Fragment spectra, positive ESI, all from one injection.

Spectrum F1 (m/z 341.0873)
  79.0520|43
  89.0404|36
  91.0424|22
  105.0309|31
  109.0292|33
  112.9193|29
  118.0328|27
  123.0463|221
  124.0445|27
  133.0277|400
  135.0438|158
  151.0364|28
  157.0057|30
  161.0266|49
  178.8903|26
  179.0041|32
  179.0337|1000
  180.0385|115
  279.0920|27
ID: [M+H]+ of C15H16O9; probably Esculin, O=c1ccc2cc(OC3OC(CO)C(O)C(O)C3O)c(O)cc2o1 or a near isomer. Confidence 0.76. Retention time: 103 s.
Chance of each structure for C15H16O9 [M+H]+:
76% Esculin, O=c1ccc2cc(OC3OC(CO)C(O)C(O)C3O)c(O)cc2o1
3% Daphnin, O=c1ccc2ccc(OC3OC(CO)C(O)C(O)C3O)c(O)c2o1
21% other
Fragment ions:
133.0277 = C8H5O2+
135.0438 = C8H7O2+
179.0337 = C9H7O4+

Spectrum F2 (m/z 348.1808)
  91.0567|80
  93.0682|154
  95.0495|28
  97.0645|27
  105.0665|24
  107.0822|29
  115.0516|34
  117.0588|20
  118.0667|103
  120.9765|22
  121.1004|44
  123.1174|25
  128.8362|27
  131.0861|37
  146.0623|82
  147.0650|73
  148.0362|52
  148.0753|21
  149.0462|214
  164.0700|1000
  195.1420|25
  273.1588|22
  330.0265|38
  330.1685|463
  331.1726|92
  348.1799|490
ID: Best ion formula, uncertain: C19H26NO5+. Confidence 0.54. Retention time: 127 s.
Chance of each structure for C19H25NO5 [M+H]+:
20% Cc1cc(COC(=O)C2(C)CCC=CC(O)CC2)c([N+](=O)[O-])cc1C
80% other
Fragment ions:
93.0682 = C7H9+
118.0667 = C8H8N+
121.1004 = C9H13+
147.0650 = C6H11O4+
149.0462 = C5H9O5+
164.0700 = C9H10NO2+
330.1685 = C19H24NO4+
348.1799 = C19H26NO5+ (precursor)

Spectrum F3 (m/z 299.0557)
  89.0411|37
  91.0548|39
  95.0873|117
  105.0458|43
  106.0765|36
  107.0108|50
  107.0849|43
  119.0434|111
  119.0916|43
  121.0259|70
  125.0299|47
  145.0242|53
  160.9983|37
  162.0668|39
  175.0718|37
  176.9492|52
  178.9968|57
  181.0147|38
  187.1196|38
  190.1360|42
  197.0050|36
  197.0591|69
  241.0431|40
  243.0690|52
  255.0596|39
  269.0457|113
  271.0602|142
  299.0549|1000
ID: Best ion formula, uncertain: C16H11O6+. Retention time: 146 s.

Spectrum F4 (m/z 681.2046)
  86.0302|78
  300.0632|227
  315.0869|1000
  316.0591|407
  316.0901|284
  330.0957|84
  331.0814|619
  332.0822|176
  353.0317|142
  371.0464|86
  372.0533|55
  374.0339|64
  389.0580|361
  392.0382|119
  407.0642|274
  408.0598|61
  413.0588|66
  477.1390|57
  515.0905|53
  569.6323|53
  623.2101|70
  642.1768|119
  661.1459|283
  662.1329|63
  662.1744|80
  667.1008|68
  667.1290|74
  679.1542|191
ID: Best ion formula, uncertain: C31H37O17+. Confidence 0.52. Retention time: 150 s.
Fragment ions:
315.0869 = C17H15O6+
331.0814 = C17H15O7+
389.0580 = C11H17O15+
413.0588 = C13H17O15+
477.1390 = C23H25O11+

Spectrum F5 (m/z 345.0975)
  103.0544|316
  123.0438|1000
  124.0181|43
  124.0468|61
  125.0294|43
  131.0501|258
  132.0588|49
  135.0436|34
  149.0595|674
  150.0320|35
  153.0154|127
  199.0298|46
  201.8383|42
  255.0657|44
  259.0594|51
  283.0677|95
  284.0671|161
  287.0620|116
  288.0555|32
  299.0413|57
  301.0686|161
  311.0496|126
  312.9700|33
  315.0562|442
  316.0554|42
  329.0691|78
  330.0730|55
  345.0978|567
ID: Best ion formula, uncertain: C18H17O7+. Confidence 0.66. Retention time: 158 s.
Fragment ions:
103.0544 = C8H7+
123.0438 = C7H7O2+
131.0501 = C9H7O+
149.0595 = C9H9O2+
255.0657 = C15H11O4+
259.0594 = C14H11O5+
301.0686 = C16H13O6+
329.0691 = C17H13O7+
345.0978 = C18H17O7+ (precursor)

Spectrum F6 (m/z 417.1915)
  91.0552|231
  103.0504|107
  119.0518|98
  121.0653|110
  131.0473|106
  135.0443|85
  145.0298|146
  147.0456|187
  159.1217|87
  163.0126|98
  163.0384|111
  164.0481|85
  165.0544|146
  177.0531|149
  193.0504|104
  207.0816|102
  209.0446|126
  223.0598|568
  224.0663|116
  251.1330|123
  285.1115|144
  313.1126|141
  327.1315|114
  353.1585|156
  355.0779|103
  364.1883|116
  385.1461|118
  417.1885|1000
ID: Best ion formula, uncertain: C23H29O7+. Confidence 0.54. Retention time: 165 s.
Fragment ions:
91.0552 = C7H7+
121.0653 = C8H9O+
131.0473 = C9H7O+
135.0443 = C8H7O2+
145.0298 = C9H5O2+
147.0456 = C9H7O2+
163.0384 = C9H7O3+
165.0544 = C9H9O3+
177.0531 = C10H9O3+
193.0504 = C10H9O4+
207.0816 = C15H11O+
209.0446 = C10H9O5+
223.0598 = C11H11O5+
285.1115 = C17H17O4+
353.1585 = C18H25O7+
417.1885 = C23H29O7+ (precursor)

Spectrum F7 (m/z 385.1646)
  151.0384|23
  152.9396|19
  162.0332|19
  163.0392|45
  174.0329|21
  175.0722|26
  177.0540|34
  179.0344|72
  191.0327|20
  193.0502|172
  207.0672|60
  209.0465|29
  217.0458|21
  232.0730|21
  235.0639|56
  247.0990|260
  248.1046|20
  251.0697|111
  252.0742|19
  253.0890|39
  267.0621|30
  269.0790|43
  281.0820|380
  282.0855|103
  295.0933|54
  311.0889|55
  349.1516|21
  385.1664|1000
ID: Best ion formula, uncertain: C22H25O6+. Confidence 0.56. Retention time: 170 s.
Fragment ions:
151.0384 = C8H7O3+
163.0392 = C9H7O3+
177.0540 = C10H9O3+
179.0344 = C9H7O4+
191.0327 = C10H7O4+
193.0502 = C10H9O4+
207.0672 = C11H11O4+
209.0465 = C10H9O5+
247.0990 = C14H15O4+
251.0697 = C16H11O3+
267.0621 = C16H11O4+
269.0790 = C16H13O4+
281.0820 = C17H13O4+
295.0933 = C18H15O4+
311.0889 = C18H15O5+
385.1664 = C22H25O6+ (precursor)

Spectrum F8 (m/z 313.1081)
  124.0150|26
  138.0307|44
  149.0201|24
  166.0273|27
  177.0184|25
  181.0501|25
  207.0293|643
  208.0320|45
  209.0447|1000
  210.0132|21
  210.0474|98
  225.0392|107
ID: Ion C18H17O5+, likely [M+H]+ of C18H16O5; structure open. Confidence 0.72. Retention time: 171 s.
Chance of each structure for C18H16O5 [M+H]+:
10% 6-formyl-8-methyl-7-O-methylpinocembrin, COc1c(C)c2c(c(O)c1C=O)C(=O)CC(c1ccccc1)O2
8% 5,7-Dimethoxy-8-formylflavanone, COc1cc(OC)c2c(c1C=O)OC(c1ccccc1)CC2=O
8% Desmosflavanone II, COc1c(C)c(O)c(C=O)c2c1C(=O)CC(c1ccccc1)O2
6% 8-formyl-5-hydroxy-7-methoxy-6-methylflavanone, COc1c(C)c(O)c2c(c1C=O)OC(c1ccccc1)CC2=O
68% other
Fragment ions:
207.0293 = C10H7O5+
209.0447 = C10H9O5+

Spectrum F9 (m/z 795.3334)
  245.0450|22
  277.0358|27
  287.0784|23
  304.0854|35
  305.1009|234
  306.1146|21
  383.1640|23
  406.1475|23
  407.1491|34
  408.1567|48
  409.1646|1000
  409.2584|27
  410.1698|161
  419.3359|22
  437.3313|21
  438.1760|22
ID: Tentatively COc1cc(OC)c2c(c1CC(O)C(C)(C)O)OC(c1ccccc1)CC2=O or a related isomer (C22H26O6, [2M+Na]+). Another ion of the same compound would help confirm this. Confidence 0.54. Retention time: 175 s.

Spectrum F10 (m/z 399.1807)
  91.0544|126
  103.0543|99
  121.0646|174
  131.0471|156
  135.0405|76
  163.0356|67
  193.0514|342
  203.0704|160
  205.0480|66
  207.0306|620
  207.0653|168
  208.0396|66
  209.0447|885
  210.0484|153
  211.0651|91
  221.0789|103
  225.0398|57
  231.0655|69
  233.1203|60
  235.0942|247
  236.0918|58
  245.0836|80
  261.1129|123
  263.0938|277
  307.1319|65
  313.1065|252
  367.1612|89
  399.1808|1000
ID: Best ion formula, uncertain: C23H27O6+. Confidence 0.80. Retention time: 176 s.
Fragment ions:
91.0544 = C7H7+
103.0543 = C8H7+
121.0646 = C8H9O+
193.0514 = C10H9O4+
203.0704 = C12H11O3+
205.0480 = C11H9O4+
207.0306 = C10H7O5+
207.0653 = C11H11O4+
209.0447 = C10H9O5+
221.0789 = C12H13O4+
225.0398 = C10H9O6+
231.0655 = C13H11O4+
235.0942 = C13H15O4+
245.0836 = C14H13O4+
261.1129 = C15H17O4+
263.0938 = C14H15O5+
307.1319 = C20H19O3+
313.1065 = C18H17O5+
399.1808 = C23H27O6+ (precursor)

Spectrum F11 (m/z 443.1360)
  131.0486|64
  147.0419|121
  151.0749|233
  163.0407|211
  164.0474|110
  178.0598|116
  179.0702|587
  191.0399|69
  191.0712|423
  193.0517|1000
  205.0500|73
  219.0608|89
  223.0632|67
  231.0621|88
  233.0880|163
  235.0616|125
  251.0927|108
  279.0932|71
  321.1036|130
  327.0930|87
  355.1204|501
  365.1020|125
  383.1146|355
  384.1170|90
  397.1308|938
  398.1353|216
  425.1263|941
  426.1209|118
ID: Best ion formula, uncertain: C23H23O9+. Confidence 0.77. Retention time: 177 s.
Fragment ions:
131.0486 = C9H7O+
151.0749 = C9H11O2+
163.0407 = C9H7O3+
179.0702 = C10H11O3+
191.0712 = C11H11O3+
193.0517 = C10H9O4+
205.0500 = C11H9O4+
235.0616 = C12H11O5+
251.0927 = C13H15O5+
355.1204 = C20H19O6+
365.1020 = C21H17O6+
383.1146 = C21H19O7+
397.1308 = C22H21O7+
425.1263 = C23H21O8+

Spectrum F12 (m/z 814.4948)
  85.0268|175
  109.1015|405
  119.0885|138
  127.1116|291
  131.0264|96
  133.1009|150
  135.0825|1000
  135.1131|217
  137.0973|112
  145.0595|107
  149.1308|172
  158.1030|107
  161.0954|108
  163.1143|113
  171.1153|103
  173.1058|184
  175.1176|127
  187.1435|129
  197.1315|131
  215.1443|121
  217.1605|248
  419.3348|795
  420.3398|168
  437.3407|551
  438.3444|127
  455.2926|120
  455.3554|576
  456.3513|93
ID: Best ion formula, uncertain: C42H72NO14+. Confidence 0.85. Retention time: 180 s.
Fragment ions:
85.0268 = C4H5O2+
109.1015 = C8H13+
127.1116 = C8H15O+
133.1009 = C10H13+
137.0973 = C9H13O+
149.1308 = C11H17+
161.0954 = C11H13O+
171.1153 = C13H15+
197.1315 = C15H17+
215.1443 = C15H19O+
217.1605 = C15H21O+
437.3407 = C30H45O2+
455.3554 = C30H47O3+
456.3513 = C29H46NO3+

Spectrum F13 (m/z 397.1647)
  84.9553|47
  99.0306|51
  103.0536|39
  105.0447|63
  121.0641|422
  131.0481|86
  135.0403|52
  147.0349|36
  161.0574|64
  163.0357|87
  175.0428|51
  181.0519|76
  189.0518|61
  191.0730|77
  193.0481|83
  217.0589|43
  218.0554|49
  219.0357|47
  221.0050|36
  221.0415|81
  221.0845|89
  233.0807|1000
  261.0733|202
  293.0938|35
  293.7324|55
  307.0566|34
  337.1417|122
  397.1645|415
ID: Best ion formula, uncertain: C23H25O6+. A better scan would help confirm this. Confidence 0.81. Retention time: 194 s.
Fragment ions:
121.0641 = C8H9O+
131.0481 = C9H7O+
193.0481 = C10H9O4+
233.0807 = C13H13O4+
261.0733 = C14H13O5+
337.1417 = C21H21O4+
397.1645 = C23H25O6+ (precursor)

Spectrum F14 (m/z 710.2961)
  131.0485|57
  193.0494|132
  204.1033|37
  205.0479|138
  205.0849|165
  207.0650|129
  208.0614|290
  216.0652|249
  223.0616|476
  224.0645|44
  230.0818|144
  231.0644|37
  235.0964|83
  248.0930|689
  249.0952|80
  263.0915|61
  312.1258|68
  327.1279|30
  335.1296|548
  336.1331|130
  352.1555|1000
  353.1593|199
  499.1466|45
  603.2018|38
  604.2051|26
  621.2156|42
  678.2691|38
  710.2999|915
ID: Best ion formula, uncertain: C42H40N5O6+. Another ion of the same compound would help confirm this. Confidence 0.55. Retention time: 207 s.
Fragment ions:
131.0485 = C9H7O+
205.0849 = C12H13O3+
216.0652 = C12H10NO3+
230.0818 = C13H12NO3+
621.2156 = C38H29N4O5+
710.2999 = C42H40N5O6+ (precursor)

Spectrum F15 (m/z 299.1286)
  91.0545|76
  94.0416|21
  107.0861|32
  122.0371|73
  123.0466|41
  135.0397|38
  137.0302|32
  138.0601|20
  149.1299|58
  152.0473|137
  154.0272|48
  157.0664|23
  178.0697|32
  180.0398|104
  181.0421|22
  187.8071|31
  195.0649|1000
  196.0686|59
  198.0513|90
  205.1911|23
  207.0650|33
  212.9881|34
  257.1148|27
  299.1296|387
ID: Ion C18H19O4+, likely [M+H]+ of C18H18O4; structure open. Likely class: Linear 1,3-diarylpropanoids. Confidence 0.86. Retention time: 210 s.
Chance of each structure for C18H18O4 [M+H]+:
5% 3-phenyl-1-(2,4,6-trimethoxyphenyl)prop-2-en-1-one, COc1cc(OC)c(C(=O)C=Cc2ccccc2)c(OC)c1
5% aurentiacin, COc1cc(OC)c(C(=O)C=Cc2ccccc2)c(O)c1C
90% other
Fragment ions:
91.0545 = C7H7+
195.0649 = C10H11O4+
299.1296 = C18H19O4+ (precursor)

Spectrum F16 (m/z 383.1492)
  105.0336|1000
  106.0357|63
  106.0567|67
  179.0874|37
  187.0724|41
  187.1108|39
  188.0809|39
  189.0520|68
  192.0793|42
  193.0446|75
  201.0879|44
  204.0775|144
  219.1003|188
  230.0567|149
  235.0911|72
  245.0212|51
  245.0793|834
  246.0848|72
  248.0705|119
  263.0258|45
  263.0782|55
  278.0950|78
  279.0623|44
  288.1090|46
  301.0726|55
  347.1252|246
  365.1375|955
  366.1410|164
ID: Best ion formula, uncertain: C22H23O6+. Confidence 0.54. Retention time: 222 s.
Fragment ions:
105.0336 = C7H5O+
219.1003 = C13H15O3+
245.0793 = C14H13O4+
279.0623 = C17H11O4+
301.0726 = C16H13O6+
347.1252 = C22H19O4+
365.1375 = C22H21O5+

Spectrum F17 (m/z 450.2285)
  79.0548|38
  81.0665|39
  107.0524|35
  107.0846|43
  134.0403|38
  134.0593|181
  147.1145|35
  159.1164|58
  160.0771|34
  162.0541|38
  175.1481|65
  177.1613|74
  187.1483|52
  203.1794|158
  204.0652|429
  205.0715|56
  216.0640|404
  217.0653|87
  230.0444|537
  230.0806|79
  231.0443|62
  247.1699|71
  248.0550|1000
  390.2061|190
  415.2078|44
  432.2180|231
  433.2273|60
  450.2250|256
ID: Ion C27H32NO5+, likely [M+H]+ of C27H31NO5; structure open. Confidence 0.82. Retention time: 230 s.
Chance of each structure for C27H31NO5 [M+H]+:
3% CC=CC1C(C(=O)c2c(O)c(-c3ccc(O)cc3)c[nH]c2=O)C=C(C)C2CCC(CO)CC21
3% CC=CC1C2CC(C)CCC2C(C)(O)C2Oc3[nH]cc(-c4ccc(O)cc4)c(=O)c3C(=O)C12
3% Campyridone D, CC=CC1C2CC(C)CCC2C(C)(O)C2Oc3c(-c4ccc(O)cc4)cnc(O)c3C(=O)C12
3% Hydroxyl-ilicicolin H, CC1=CC(C(=O)c2c(O)c(-c3ccc(O)cc3)c[nH]c2=O)C(C=CCO)C2CC(C)CCC12
88% other
Fragment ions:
107.0846 = C8H11+
134.0593 = C8H8NO+
159.1164 = C12H15+
175.1481 = C13H19+
187.1483 = C14H19+
203.1794 = C15H23+
204.0652 = C11H10NO3+
216.0640 = C12H10NO3+
230.0444 = C12H8NO4+
230.0806 = C13H12NO3+
247.1699 = C16H23O2+
248.0550 = C12H10NO5+
390.2061 = C25H28NO3+
432.2180 = C27H30NO4+
450.2250 = C27H32NO5+ (precursor)

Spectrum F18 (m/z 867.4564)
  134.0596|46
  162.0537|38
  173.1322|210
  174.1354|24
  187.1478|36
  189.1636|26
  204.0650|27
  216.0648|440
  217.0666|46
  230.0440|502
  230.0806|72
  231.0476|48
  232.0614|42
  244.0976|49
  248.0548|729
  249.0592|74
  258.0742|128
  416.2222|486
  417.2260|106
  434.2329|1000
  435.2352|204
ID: Best ion formula, uncertain: C54H63N2O8+. Another ion of the same compound would help confirm this. Confidence 0.81. Retention time: 251 s.
Fragment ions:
134.0596 = C8H8NO+
173.1322 = C13H17+
216.0648 = C12H10NO3+
230.0440 = C12H8NO4+
230.0806 = C13H12NO3+
232.0614 = C12H10NO4+
244.0976 = C14H14NO3+
248.0548 = C12H10NO5+
258.0742 = C14H12NO4+
416.2222 = C27H30NO3+
434.2329 = C27H32NO4+

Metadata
MS platform: Maxis II HD Bruker q-TOF
Preparation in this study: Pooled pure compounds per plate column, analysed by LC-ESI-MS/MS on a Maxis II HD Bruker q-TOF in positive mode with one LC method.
Sample metadata: run type: standard; material: methyl 4,8-dihydroxy-6-(hydroxymethyl)-9-oxo-4,4a-dihydroxanthene-1-carboxylate
Title: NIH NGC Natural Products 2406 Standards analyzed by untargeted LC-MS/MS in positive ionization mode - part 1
